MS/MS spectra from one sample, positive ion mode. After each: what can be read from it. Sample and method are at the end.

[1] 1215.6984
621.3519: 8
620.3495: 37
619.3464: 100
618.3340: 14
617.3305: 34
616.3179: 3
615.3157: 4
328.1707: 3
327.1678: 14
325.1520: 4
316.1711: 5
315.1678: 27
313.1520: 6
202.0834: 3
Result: Tentative composition C66H96N8NaO12+. Much of the strong signal is not assigned to this ion. RT 4.7 min.

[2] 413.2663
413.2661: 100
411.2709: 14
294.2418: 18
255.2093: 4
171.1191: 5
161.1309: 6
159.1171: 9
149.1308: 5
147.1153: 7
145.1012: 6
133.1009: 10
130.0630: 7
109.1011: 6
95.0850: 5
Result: Tentative composition C26H37O4+. This scan alone may not settle the call. RT 4.7 min.

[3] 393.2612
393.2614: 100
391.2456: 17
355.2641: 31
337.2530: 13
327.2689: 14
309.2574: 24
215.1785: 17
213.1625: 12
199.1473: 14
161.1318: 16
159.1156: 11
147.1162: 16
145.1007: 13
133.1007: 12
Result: Tentative composition C21H38NaO5+. (p = 0.50). RT 4.8 min.
Peaks:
- 393.2614: C21H38NaO5+ precursor
- 215.1785: C16H23+
- 213.1625: C16H21+
- 199.1473: C15H19+
- 161.1318: C12H17+
- 159.1156: C12H15+
- 147.1162: C11H15+
- 145.1007: C11H13+
- 133.1007: C10H13+

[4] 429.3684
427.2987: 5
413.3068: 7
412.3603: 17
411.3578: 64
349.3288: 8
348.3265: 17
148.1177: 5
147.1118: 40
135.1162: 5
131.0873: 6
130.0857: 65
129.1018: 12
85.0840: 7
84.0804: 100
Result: Tentatively 6-amino-2-(12-hydroxyoctadecanoylamino)hexanoic acid, CCCCCCC(O)CCCCCCCCCCC(=O)NC(CCCCN)C(=O)O or a related isomer (C24H48N2O4, [M+H]+). Class: Carboxylic acids and derivatives. (p = 0.52). RT 4.8 min.
Peaks:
- 411.3578: C24H47N2O3+
- 348.3265: C23H42NO+
- 147.1118: C6H15N2O2+
- 135.1162: C10H15+
- 130.0857: C6H12NO2+
- 129.1018: C6H13N2O+
- 84.0804: C5H10N+
Possible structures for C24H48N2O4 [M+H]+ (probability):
- 6-amino-2-(12-hydroxyoctadecanoylamino)hexanoic acid, CCCCCCC(O)CCCCCCCCCCC(=O)NC(CCCCN)C(=O)O (26%)
- CCCCCCC(O)CCCCCCCCCCC(=O)NCCCCC(N)C(=O)O (in silico) (3%)
- something else (71%)

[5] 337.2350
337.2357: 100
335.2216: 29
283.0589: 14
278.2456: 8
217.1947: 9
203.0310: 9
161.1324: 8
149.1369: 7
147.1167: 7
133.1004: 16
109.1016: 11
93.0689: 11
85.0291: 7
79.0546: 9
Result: By mass alone: 161.1324 C12H17+, 147.1167 C11H15+, 133.1004 C10H13+, 109.1016 C8H13+, 93.0689 C7H9+, 79.0546 C6H7+. No formula scored well. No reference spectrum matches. RT 5.0 min.

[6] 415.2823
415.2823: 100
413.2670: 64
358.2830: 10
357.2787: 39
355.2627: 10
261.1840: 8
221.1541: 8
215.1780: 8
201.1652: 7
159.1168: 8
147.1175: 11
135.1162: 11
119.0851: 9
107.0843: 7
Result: The ion is C24H40NaO4+. Class: Steroids and steroid derivatives. (p = 1.00). RT 5.1 min.
Peaks:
- 415.2823: C24H40NaO4+ precursor
- 357.2787: C24H37O2+
- 355.2627: C24H35O2+
- 261.1840: C17H25O2+
- 215.1780: C16H23+
- 159.1168: C12H15+
- 135.1162: C10H15+
- 119.0851: C9H11+
- 107.0843: C8H11+

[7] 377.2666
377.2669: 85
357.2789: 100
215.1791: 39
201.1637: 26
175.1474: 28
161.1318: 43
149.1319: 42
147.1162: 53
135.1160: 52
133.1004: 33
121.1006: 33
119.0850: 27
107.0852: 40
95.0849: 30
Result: Tentative composition C23H37O4+. (p = 0.79). RT 5.2 min.
Peaks:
- 377.2669: C23H37O4+ precursor
- 215.1791: C16H23+
- 201.1637: C15H21+
- 175.1474: C13H19+
- 161.1318: C12H17+
- 149.1319: C11H17+
- 147.1162: C11H15+
- 135.1160: C10H15+
- 133.1004: C10H13+
- 121.1006: C9H13+
- 119.0850: C9H11+
- 107.0852: C8H11+
- 95.0849: C7H11+

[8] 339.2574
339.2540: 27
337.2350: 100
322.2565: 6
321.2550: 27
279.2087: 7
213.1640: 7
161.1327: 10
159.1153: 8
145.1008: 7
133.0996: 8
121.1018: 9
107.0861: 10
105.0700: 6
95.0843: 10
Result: By mass alone: 161.1327 C12H17+, 107.0861 C8H11+, 105.0700 C8H9+. No formula scored well. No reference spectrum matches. RT 5.2 min.

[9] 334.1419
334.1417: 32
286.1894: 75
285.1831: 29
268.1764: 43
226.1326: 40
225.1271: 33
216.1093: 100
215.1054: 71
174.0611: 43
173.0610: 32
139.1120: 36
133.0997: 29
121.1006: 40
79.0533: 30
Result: The ion is C19H21NNaO3+. This ion alone may not settle the call. RT 5.2 min.

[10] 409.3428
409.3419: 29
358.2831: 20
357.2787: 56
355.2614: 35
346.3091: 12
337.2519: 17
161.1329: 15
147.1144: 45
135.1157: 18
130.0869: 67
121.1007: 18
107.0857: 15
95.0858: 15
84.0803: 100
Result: Tentatively the lipid FA 18:2 amide of lysine (C24H44N2O3, [M+H]+). RT 5.2 min.

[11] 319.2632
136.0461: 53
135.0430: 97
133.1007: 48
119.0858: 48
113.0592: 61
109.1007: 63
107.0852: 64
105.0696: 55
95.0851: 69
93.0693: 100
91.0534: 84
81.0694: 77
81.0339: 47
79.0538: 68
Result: C21H35O2+; most likely C21H34O2 as [M+H]+. No structure assigned. (p = 0.72). RT 5.2 min.
Peaks:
- 135.0430: C8H7O2+
- 133.1007: C10H13+
- 119.0858: C9H11+
- 113.0592: C6H9O2+
- 109.1007: C8H13+
- 107.0852: C8H11+
- 105.0696: C8H9+
- 95.0851: C7H11+
- 93.0693: C7H9+
- 91.0534: C7H7+
- 81.0694: C6H9+
- 81.0339: C5H5O+
- 79.0538: C6H7+
Possible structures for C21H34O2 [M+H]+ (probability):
- 3alpha-hydroxy-5alpha-pregnan-20-one, CC(=O)C1CCC2C3CCC4CC(O)CCC4(C)C3CCC12C (11%)
- something else (89%)

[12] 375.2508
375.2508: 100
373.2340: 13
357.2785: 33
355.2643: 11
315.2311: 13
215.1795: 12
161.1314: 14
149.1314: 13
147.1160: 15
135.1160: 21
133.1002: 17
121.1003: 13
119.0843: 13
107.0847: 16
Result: Tentative composition C23H35O4+. (p = 0.78). RT 5.3 min.
Peaks:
- 375.2508: C23H35O4+ precursor
- 315.2311: C21H31O2+
- 215.1795: C16H23+
- 161.1314: C12H17+
- 149.1314: C11H17+
- 147.1160: C11H15+
- 135.1160: C10H15+
- 133.1002: C10H13+
- 121.1003: C9H13+
- 119.0843: C9H11+
- 107.0847: C8H11+

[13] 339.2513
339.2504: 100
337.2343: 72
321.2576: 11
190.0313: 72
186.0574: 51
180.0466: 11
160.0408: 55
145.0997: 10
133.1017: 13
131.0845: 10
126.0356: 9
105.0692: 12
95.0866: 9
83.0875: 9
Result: Tentative composition C20H35O4+. This scan alone may not settle the call. RT 5.3 min.

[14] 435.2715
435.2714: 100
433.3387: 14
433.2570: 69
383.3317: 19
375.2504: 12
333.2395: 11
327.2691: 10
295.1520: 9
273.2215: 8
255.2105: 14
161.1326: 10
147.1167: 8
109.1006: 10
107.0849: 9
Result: Tentative composition C25H39O6+. This scan alone may not settle the call. RT 5.3 min.

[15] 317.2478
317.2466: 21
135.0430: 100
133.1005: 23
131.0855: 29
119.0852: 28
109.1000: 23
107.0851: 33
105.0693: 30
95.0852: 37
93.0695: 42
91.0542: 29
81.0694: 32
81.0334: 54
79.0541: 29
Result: The ion is C21H33O2+. This scan alone may not settle the call. (p = 0.97). RT 5.3 min.
Peaks:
- 317.2466: C21H33O2+ precursor
- 135.0430: C8H7O2+
- 133.1005: C10H13+
- 131.0855: C10H11+
- 119.0852: C9H11+
- 109.1000: C8H13+
- 107.0851: C8H11+
- 105.0693: C8H9+
- 95.0852: C7H11+
- 93.0695: C7H9+
- 91.0542: C7H7+
- 81.0694: C6H9+
- 81.0334: C5H5O+
- 79.0541: C6H7+
Possible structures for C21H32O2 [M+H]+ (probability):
- CCCCCC(=O)C=CC=CCCCCCCCc1ccco1 (in silico) (10%)
- something else (90%)

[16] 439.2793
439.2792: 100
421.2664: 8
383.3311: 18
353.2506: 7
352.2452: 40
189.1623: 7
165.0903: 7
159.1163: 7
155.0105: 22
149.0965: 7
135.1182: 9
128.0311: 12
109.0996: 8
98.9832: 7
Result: Losses from the precursor: H2O to 421.2664. By mass alone: 159.1163 C12H15+, 149.0965 C10H13O+. No formula scored well. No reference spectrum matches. RT 5.4 min.

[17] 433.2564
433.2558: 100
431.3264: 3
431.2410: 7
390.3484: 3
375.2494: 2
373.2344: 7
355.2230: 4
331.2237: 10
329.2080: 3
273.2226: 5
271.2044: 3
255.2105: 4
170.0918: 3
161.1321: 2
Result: C23H38NaO6+; most likely C23H38O6 as [M+Na]+. No structure assigned. (p = 0.71). RT 5.4 min.
Peaks:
- 433.2558: C23H38NaO6+ precursor
- 271.2044: C19H27O+
- 255.2105: C19H27+
- 161.1321: C12H17+

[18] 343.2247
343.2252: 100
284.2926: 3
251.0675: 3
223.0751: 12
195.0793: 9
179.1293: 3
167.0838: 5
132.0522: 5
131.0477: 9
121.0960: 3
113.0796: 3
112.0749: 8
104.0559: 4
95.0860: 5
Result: Tentative composition C22H31O3+. RT 5.5 min.

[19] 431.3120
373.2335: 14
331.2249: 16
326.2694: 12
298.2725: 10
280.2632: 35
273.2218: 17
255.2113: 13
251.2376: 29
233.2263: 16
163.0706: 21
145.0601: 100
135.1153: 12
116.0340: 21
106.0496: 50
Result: Tentatively N-3-hydroxy-13-methyl-hexadecanoyl glycyl-serine, CC(C)CCCCCCCCCCCC(O)CC(=O)NCC(=O)NC(CO)C(=O)O or a related isomer (C22H42N2O6, [M+H]+). Class: Carboxylic acids and derivatives. (p = 0.62). RT 5.6 min.
Peaks:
- 373.2335: C18H33N2O6+
- 331.2249: C21H31O3+
- 326.2694: C19H36NO3+
- 298.2725: C18H36NO2+
- 280.2632: C18H34NO+
- 273.2218: C19H29O+
- 233.2263: C17H29+
- 163.0706: C5H11N2O4+
- 145.0601: C5H9N2O3+
- 135.1153: C10H15+
- 116.0340: C4H6NO3+
- 106.0496: C3H8NO3+
Possible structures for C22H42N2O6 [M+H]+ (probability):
- N-3-hydroxy-13-methyl-hexadecanoyl glycyl-serine, CC(C)CCCCCCCCCCCC(O)CC(=O)NCC(=O)NC(CO)C(=O)O (62%)
- CCCCCCCCCCCCCCC(O)CC(=O)NCC(=O)NC(CO)C(=O)O (in silico) (4%)
- something else (34%)

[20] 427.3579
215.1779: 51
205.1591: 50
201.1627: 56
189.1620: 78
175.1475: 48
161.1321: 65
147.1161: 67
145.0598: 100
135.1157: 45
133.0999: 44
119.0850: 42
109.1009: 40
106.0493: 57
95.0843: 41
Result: The ion is C29H47O2+. Class: Prenol lipids. This scan alone may not settle the call. (p = 0.96). RT 5.6 min.
Peaks:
- 215.1779: C16H23+
- 201.1627: C15H21+
- 189.1620: C14H21+
- 175.1475: C13H19+
- 161.1321: C12H17+
- 147.1161: C11H15+
- 135.1157: C10H15+
- 133.0999: C10H13+
- 119.0850: C9H11+
- 109.1009: C8H13+
- 95.0843: C7H11+

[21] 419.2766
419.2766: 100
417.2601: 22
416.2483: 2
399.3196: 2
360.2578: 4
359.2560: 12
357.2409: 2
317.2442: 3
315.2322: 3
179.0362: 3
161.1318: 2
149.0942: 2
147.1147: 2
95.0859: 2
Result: The ion is C23H40NaO5+. This scan alone may not settle the call. RT 5.6 min.

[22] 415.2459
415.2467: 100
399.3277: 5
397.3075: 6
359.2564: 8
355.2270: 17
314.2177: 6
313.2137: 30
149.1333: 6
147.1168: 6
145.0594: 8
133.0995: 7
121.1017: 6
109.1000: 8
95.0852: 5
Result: By mass alone: 147.1168 C11H15+, 145.0594 C5H9N2O3+, 121.1017 C9H13+, 109.1000 C8H13+, 95.0852 C7H11+. No formula scored well. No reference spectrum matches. RT 5.6 min.

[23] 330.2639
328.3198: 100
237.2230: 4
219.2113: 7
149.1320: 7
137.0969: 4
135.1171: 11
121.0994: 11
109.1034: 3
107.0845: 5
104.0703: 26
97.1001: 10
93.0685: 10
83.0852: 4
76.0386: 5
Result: The ion is C18H36NO4+. Much of the strong signal is not assigned to this ion. RT 5.7 min.

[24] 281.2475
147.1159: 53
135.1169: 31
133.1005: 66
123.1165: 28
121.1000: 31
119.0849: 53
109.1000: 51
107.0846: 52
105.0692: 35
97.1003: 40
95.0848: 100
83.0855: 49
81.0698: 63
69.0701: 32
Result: Tentatively the lipid FA 18:1;O (C18H34O3, [M+H-H2O]+). (p = 0.56). RT 5.7 min.
Peaks:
- 147.1159: C11H15+
- 135.1169: C10H15+
- 133.1005: C10H13+
- 123.1165: C9H15+
- 121.1000: C9H13+
- 119.0849: C9H11+
- 109.1000: C8H13+
- 107.0846: C8H11+
- 105.0692: C8H9+
- 97.1003: C7H13+
- 95.0848: C7H11+
- 83.0855: C6H11+
- 81.0698: C6H9+
- 69.0701: C5H9+

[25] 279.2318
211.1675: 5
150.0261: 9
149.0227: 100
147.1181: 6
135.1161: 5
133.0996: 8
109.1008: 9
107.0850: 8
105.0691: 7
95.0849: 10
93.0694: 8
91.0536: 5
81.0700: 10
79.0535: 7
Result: The ion is C18H31O2+. This scan alone may not settle the call. Much of the strong signal is not assigned to this ion. RT 5.9 min.

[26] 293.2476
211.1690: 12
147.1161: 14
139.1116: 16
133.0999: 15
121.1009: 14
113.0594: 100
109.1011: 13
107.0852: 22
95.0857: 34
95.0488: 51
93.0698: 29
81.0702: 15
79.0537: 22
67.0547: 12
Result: C19H33O2+; most likely C19H32O2 as [M+H]+. No structure assigned. (p = 0.71). RT 5.9 min.
Peaks:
- 211.1690: C13H23O2+
- 147.1161: C11H15+
- 139.1116: C9H15O+
- 133.0999: C10H13+
- 121.1009: C9H13+
- 113.0594: C6H9O2+
- 109.1011: C8H13+
- 107.0852: C8H11+
- 95.0857: C7H11+
- 95.0488: C6H7O+
- 93.0698: C7H9+
- 81.0702: C6H9+
- 79.0537: C6H7+
- 67.0547: C5H7+

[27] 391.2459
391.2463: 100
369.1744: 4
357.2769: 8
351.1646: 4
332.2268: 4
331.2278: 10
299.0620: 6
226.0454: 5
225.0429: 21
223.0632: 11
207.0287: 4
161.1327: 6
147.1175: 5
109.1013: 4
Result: By mass alone: 161.1327 C12H17+, 109.1013 C8H13+. No formula scored well. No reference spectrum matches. RT 5.9 min.

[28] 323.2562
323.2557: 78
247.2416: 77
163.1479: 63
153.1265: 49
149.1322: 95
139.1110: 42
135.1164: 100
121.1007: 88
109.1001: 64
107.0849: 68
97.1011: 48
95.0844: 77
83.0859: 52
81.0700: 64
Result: Tentative composition C20H35O3+. (p = 0.76). RT 6.0 min.
Peaks:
- 323.2557: C20H35O3+ precursor
- 247.2416: C18H31+
- 163.1479: C12H19+
- 153.1265: C10H17O+
- 149.1322: C11H17+
- 139.1110: C9H15O+
- 135.1164: C10H15+
- 121.1007: C9H13+
- 109.1001: C8H13+
- 107.0849: C8H11+
- 97.1011: C7H13+
- 95.0844: C7H11+
- 83.0859: C6H11+
- 81.0700: C6H9+

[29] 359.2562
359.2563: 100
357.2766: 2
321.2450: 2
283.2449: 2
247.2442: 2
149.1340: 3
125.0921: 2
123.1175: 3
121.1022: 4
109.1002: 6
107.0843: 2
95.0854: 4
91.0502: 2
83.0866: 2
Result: Tentative composition C21H36NaO3+. This ion alone may not settle the call. RT 6.1 min.

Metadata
Source: Homo sapiens
Acquired on: maXis
Study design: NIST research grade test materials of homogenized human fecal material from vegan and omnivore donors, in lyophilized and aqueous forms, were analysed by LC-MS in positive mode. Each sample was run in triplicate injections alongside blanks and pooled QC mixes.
Method: positive polarity, maXis Q-TOF
Material: homogenized human fecal material
Title: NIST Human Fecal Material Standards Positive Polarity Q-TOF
